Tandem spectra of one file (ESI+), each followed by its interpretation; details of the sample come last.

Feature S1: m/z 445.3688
peak 81.0701 8 "C6H9+"
peak 97.0997 9
peak 149.0960 100 "C10H13O+"
peak 150.1017 10
peak 165.0917 39 "C10H13O2+"
peak 166.0924 12
peak 203.1056 16 "C13H15O2+"
peak 205.1193 9
peak 247.1727 8
peak 261.1880 10
peak 263.2484 8
peak 427.3598 78
peak 428.3564 23
peak 443.3703 9
Result: Tentative composition C29H49O3+. Elutes at 447 s.

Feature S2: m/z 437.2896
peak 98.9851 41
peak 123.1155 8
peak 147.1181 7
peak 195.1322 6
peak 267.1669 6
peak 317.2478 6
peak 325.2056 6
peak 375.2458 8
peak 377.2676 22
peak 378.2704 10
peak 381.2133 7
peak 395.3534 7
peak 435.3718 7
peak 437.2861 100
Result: Tentative composition C25H41O6+. A better scan would help confirm this. Elutes at 438 s.

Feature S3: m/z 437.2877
peak 95.0860 4 "C7H11+"
peak 98.9830 33
peak 116.9932 3
peak 137.1332 4 "C10H17+"
peak 165.1605 3
peak 316.3001 3
peak 317.2500 5
peak 319.3170 3
peak 377.2067 4
peak 377.2472 10
peak 379.2834 5
peak 386.8309 4
peak 435.3085 13
peak 437.2878 100 "C23H42NaO6+ (precursor)"
Result: C23H42NaO6+; most likely C23H42O6 as [M+Na]+. No structure assigned. A better scan would help confirm this. Elutes at 447 s.
Ranked candidates for C23H42O6 [M+Na]+: CCCCCCCCCCCCCCC(OC(C)=O)C(COC(C)=O)OC(C)=O (in silico), p=0.05; methyl 9,10-diacetyloxyoctadecanoate, CCCCCCCCC(OC(C)=O)C(CCCCCCCC(=O)OC)OC(C)=O, p=0.04; something else, p=0.91

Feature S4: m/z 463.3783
peak 81.0709 5
peak 83.0867 3
peak 95.0846 4 "C7H11+"
peak 137.0942 4
peak 149.0947 10 "C10H13O+"
peak 165.0912 53 "C10H13O2+"
peak 177.0903 13 "C11H13O2+"
peak 191.1072 5 "C12H15O2+"
peak 205.1214 15 "C13H17O2+"
peak 427.3575 100 "C29H47O2+"
peak 428.3591 20
peak 429.3682 6
peak 443.3631 4
peak 445.3711 8
Result: Tentatively Cc1c(C)c2c(c(C)c1O)CCC(C)(CCCC(C)CCCC(C)(O)CCCC(C)(C)O)O2 or a related isomer (C29H50O4, [M+H]+). Elutes at 448 s.
Ranked candidates for C29H50O4 [M+H]+: Cc1c(C)c2c(c(C)c1O)CCC(C)(CCCC(C)CCCC(C)(O)CCCC(C)(C)O)O2, p=0.37; CC1=C(C)C(=O)C(CCC(C)(O)CCCC(C)CCCC(C)CCCC(C)(C)O)=C(C)C1=O, p=0.10; Cc1c(C)c2c(c(C)c1O)CCC(C)(CCCC(C)CC(O)CC(C)CCCC(C)(C)O)O2, p=0.09; Cc1c(C)c2c(c(C)c1O)CC(O)C(C)(CCCC(C)CCCC(C)CCCC(C)CO)O2 (in silico), p=0.04; something else, p=0.40

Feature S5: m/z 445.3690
peak 83.0866 14
peak 97.1000 13 "C7H13+"
peak 149.0964 100 "C10H13O+"
peak 150.1002 21
peak 163.1137 21
peak 165.0906 71 "C10H13O2+"
peak 177.0925 13
peak 191.1115 10
peak 205.1207 16 "C13H17O2+"
peak 207.2101 10 "C15H27+"
peak 427.3568 93 "C29H47O2+"
peak 428.3596 39
peak 443.2880 10
peak 443.3470 14
Result: Tentative composition C29H49O3+. A better scan would help confirm this. Elutes at 446 s.

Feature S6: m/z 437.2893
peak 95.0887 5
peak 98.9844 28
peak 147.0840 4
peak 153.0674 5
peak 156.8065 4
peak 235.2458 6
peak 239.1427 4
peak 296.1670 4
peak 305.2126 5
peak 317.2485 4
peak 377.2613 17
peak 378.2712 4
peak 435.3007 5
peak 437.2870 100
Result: Tentative composition C25H41O6+. A better scan would help confirm this. Elutes at 446 s.

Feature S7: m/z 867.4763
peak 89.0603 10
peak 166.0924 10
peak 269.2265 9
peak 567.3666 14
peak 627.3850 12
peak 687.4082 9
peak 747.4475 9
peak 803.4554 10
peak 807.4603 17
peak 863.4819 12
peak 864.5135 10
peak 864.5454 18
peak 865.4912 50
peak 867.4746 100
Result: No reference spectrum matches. Formula: undetermined. Neutral losses: CH2O2 + H2O to 803.4554, C6H12O6 to 687.4082. Fragments with one fitting formula: 89.0603 C4H9O2+. Often a marker: 89.0603 (polyethylene glycol unit); isomers are possible. Elutes at 419 s.

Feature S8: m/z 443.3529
peak 109.1018 3
peak 121.1013 3
peak 135.1193 3
peak 149.0962 100 "C10H13O+"
peak 149.1273 6
peak 150.0990 10
peak 151.1504 3
peak 165.0903 10 "C10H13O2+"
peak 205.1008 4
peak 261.2557 5 "C19H33+"
peak 299.1877 5
peak 321.2809 4
peak 323.2367 4
peak 443.3548 14 "C29H47O3+ (precursor)"
Result: Tentative composition C29H47O3+. Elutes at 437 s.

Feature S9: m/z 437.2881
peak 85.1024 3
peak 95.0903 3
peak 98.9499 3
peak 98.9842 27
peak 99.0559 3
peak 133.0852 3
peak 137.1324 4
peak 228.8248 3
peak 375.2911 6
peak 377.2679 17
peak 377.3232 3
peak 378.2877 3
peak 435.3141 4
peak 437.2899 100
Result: Tentative composition C25H41O6+. A better scan would help confirm this. Elutes at 445 s.

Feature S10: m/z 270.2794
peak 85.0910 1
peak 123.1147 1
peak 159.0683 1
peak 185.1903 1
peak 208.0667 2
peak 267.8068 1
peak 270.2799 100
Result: Tentative composition C17H36NO+. A better scan would help confirm this. Elutes at 457 s.

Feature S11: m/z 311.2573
peak 121.1010 12 "C9H13+"
peak 125.0976 28
peak 147.1183 7
peak 153.1231 12
peak 172.0616 7
peak 181.1290 9
peak 233.2342 9
peak 251.2368 18 "C17H31O+"
peak 271.3191 8
peak 279.2297 100 "C18H31O2+"
peak 280.2336 22
peak 281.2365 9
peak 293.2777 8
peak 311.2561 24 "C19H35O3+ (precursor)"
Result: C19H35O3+; most likely C19H34O3 as [M+H]+. No structure assigned. Elutes at 431 s.
Ranked candidates for C19H34O3 [M+H]+: 3-oxo-2-pentylcyclopentane-1-octanoic acid methyl ester, CCCCCC1C(=O)CCC1CCCCCCCC(=O)OC, p=0.14; something else, p=0.86

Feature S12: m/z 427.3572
peak 95.0847 7 "C7H11+"
peak 149.0972 4
peak 165.0907 72 "C10H13O2+"
peak 166.0933 6
peak 191.1078 9
peak 205.1221 10 "C13H17O2+"
peak 206.1233 5
peak 219.1393 7
peak 233.1547 4
peak 245.1530 6 "C16H21O2+"
peak 315.2363 4
peak 345.2711 6
peak 409.3509 6
peak 427.3555 100 "C29H47O2+ (precursor)"
Result: C29H47O2+; most likely C29H46O2 as [M+H]+. No structure assigned. A better scan would help confirm this. Elutes at 447 s.
Ranked candidates for C29H46O2 [M+H]+: CC(C)=CCCC(C)=CCCC(C)CCCC1(C)CCc2c(C)c(O)c(C)c(C)c2O1, p=0.30; C=CC(C(C)CCC=C(C)CCCC(C)C)C1(C)CCc2c(C)c(O)c(C)c(C)c2O1, p=0.06; Cc1c(C)c2c(c(C)c1O)CCC(C)(CCCC(C)CC=CC(C)C=CCC(C)C)O2, p=0.03; CC(C)=CCCC(C)CCCC(C)=CCCC1(C)CCc2c(C)c(O)c(C)c(C)c2O1 (in silico), p=0.03; something else, p=0.58

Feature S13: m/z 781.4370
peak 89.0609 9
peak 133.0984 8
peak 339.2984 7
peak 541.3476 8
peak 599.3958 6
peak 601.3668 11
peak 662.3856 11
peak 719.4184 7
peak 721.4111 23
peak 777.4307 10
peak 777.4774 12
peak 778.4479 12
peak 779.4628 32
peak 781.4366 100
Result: Tentative composition C39H66NaO14+. A better scan would help confirm this. Elutes at 420 s.

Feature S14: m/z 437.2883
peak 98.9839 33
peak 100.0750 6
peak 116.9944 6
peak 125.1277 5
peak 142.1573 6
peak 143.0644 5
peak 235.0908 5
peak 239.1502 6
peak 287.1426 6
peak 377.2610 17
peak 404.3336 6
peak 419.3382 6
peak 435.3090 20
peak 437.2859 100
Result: Tentative composition C25H41O6+. A better scan would help confirm this. Elutes at 438 s.

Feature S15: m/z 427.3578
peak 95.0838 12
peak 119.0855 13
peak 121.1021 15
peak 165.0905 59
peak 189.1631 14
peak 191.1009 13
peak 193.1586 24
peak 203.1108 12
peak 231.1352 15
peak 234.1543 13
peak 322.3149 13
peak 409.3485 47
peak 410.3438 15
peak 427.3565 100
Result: The ion is C29H47O2+. Elutes at 445 s.

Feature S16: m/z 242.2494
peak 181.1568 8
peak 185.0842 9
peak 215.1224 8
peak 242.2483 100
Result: The ion is C15H32NO+. A better scan would help confirm this. Elutes at 450 s.

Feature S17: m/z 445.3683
peak 81.0685 7
peak 165.0916 88 "C10H13O2+"
peak 166.0951 9
peak 177.0913 6 "C11H13O2+"
peak 189.0811 5
peak 203.1092 7
peak 205.1247 7
peak 217.1196 7
peak 219.1445 5
peak 231.1378 9 "C15H19O2+"
peak 427.3575 21 "C29H47O2+"
peak 427.3927 7
peak 443.3316 5
peak 445.3673 100 "C29H49O3+ (precursor)"
Result: C29H49O3+; most likely C29H48O3 as [M+H]+. No structure assigned. Likely class: Prenol lipids. Elutes at 454 s.
Ranked candidates for C29H48O3 [M+H]+: Cc1c(C)c2c(c(C)c1O)CC(=O)C(C)(CCCC(C)CCCC(C)CCCC(C)C)O2, p=0.09; Cc1c(C)c2c(c(C)c1O)CCC(C)(CCC1OC1(C)CCCC(C)CCCC(C)C)O2 (in silico), p=0.03; something else, p=0.88

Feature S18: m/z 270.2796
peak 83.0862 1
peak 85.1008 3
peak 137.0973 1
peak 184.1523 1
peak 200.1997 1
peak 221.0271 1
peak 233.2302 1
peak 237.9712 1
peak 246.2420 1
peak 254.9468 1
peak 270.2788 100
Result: Tentative composition C17H36NO+. Elutes at 456 s.

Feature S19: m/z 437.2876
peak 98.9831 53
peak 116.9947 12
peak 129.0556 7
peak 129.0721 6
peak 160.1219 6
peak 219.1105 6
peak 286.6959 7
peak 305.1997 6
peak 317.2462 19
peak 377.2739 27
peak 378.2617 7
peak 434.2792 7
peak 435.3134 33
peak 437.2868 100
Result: Tentative composition C25H41O6+. A better scan would help confirm this. Much of the strong signal is not assigned to this ion. Elutes at 440 s.

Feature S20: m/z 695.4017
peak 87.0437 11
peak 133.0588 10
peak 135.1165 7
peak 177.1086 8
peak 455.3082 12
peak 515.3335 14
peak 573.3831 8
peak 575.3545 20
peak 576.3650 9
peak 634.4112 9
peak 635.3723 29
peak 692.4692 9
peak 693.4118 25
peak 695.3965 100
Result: Tentative composition C35H60NaO12+. A better scan would help confirm this. Elutes at 420 s.

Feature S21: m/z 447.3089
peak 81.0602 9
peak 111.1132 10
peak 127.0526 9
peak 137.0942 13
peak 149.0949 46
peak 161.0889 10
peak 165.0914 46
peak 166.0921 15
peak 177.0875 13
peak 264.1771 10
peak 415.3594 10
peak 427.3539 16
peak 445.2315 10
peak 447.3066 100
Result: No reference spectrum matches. Formula: undetermined. Elutes at 420 s.

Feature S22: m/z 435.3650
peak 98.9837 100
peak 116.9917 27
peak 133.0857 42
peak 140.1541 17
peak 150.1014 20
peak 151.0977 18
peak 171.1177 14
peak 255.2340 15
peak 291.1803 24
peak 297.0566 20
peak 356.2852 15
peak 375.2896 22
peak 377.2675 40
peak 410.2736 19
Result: The ion is C24H51O6+. A better scan would help confirm this. Much of the strong signal is not assigned to this ion. Elutes at 437 s.

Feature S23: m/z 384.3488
peak 81.0622 8
peak 93.0711 9
peak 123.1023 8
peak 156.1402 7
peak 163.1472 8 "C12H19+"
peak 171.1183 7
peak 191.1797 10 "C14H23+"
peak 195.1745 7 "C13H23O+"
peak 303.3094 12
peak 321.3082 14
peak 326.8496 8
peak 338.3398 100 "C22H44NO+"
peak 339.3437 28
peak 368.3902 14
Result: C23H46NO3+; most likely C23H45NO3 as [M+H]+. No structure assigned. A better scan would help confirm this. Elutes at 460 s.

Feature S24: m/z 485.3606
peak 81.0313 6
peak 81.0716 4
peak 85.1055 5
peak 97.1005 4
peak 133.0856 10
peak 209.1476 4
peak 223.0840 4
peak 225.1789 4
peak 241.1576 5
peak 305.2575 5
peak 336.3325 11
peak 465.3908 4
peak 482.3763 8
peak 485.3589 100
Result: Tentative composition C31H49O4+. A better scan would help confirm this. Elutes at 448 s.

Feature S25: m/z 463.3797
peak 111.1150 4
peak 149.0960 18 "C10H13O+"
peak 163.1123 8 "C11H15O+"
peak 165.0913 46 "C10H13O2+"
peak 166.0939 5
peak 175.1124 5 "C12H15O+"
peak 177.0901 6 "C11H13O2+"
peak 189.1313 5
peak 191.1066 9 "C12H15O2+"
peak 203.1052 7 "C13H15O2+"
peak 205.1201 8
peak 427.3575 100 "C29H47O2+"
peak 428.3603 26
peak 443.3566 3
Result: Tentatively Cc1c(C)c2c(c(C)c1O)CCC(C)(CCCC(C)CCCC(C)(O)CCCC(C)(C)O)O2 or a related isomer (C29H50O4, [M+H]+). Likely class: Prenol lipids. Elutes at 448 s.
Ranked candidates for C29H50O4 [M+H]+: Cc1c(C)c2c(c(C)c1O)CCC(C)(CCCC(C)CCCC(C)(O)CCCC(C)(C)O)O2, p=0.37; CC1=C(C)C(=O)C(CCC(C)(O)CCCC(C)CCCC(C)CCCC(C)(C)O)=C(C)C1=O, p=0.10; Cc1c(C)c2c(c(C)c1O)CCC(C)(CCCC(C)CC(O)CC(C)CCCC(C)(C)O)O2, p=0.09; Cc1c(C)c2c(c(C)c1O)CC(O)C(C)(CCCC(C)CCCC(C)CCCC(C)CO)O2 (in silico), p=0.04; something else, p=0.40

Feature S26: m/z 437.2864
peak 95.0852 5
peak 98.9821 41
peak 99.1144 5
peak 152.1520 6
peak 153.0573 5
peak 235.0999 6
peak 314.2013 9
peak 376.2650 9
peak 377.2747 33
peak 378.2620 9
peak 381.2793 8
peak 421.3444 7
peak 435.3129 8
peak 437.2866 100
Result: Tentative composition C23H42NaO6+. A better scan would help confirm this. Elutes at 436 s.

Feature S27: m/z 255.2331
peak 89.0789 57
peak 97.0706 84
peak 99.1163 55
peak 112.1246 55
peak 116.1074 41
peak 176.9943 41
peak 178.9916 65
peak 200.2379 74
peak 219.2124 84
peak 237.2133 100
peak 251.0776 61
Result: The ion is C16H31O2+. A better scan would help confirm this. Much of the strong signal is not assigned to this ion. Elutes at 426 s.

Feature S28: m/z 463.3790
peak 83.0852 6 "C6H11+"
peak 111.1157 3
peak 149.0956 37 "C10H13O+"
peak 165.0909 54 "C10H13O2+"
peak 166.0926 3
peak 173.0968 3
peak 177.0902 5 "C11H13O2+"
peak 203.1091 7
peak 205.1192 8
peak 231.1353 3
peak 233.1492 4
peak 399.3258 3
peak 427.3575 100 "C29H47O2+"
peak 428.3613 29
Result: Tentatively Cc1c(C)c2c(c(C)c1O)CCC(C)(CCCC(C)CCCC(C)(O)CCCC(C)(C)O)O2 or a related isomer (C29H50O4, [M+H]+). Likely class: Prenol lipids. Elutes at 447 s.
Ranked candidates for C29H50O4 [M+H]+: Cc1c(C)c2c(c(C)c1O)CCC(C)(CCCC(C)CCCC(C)(O)CCCC(C)(C)O)O2, p=0.37; CC1=C(C)C(=O)C(CCC(C)(O)CCCC(C)CCCC(C)CCCC(C)(C)O)=C(C)C1=O, p=0.10; Cc1c(C)c2c(c(C)c1O)CCC(C)(CCCC(C)CC(O)CC(C)CCCC(C)(C)O)O2, p=0.09; Cc1c(C)c2c(c(C)c1O)CC(O)C(C)(CCCC(C)CCCC(C)CCCC(C)CO)O2 (in silico), p=0.04; something else, p=0.40

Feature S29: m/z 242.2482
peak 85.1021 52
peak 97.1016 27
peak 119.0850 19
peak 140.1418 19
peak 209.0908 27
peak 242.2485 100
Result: The ion is C15H32NO+. A better scan would help confirm this. Elutes at 449 s.

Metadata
Species: Homo sapiens
Acquired on: maXis
Study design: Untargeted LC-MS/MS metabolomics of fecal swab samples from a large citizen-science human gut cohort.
Clinical group: unhealthy (not otherwise specified)
Extract: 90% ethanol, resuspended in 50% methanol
Material: feces
Study: AmericanGut3K dataset
Accession: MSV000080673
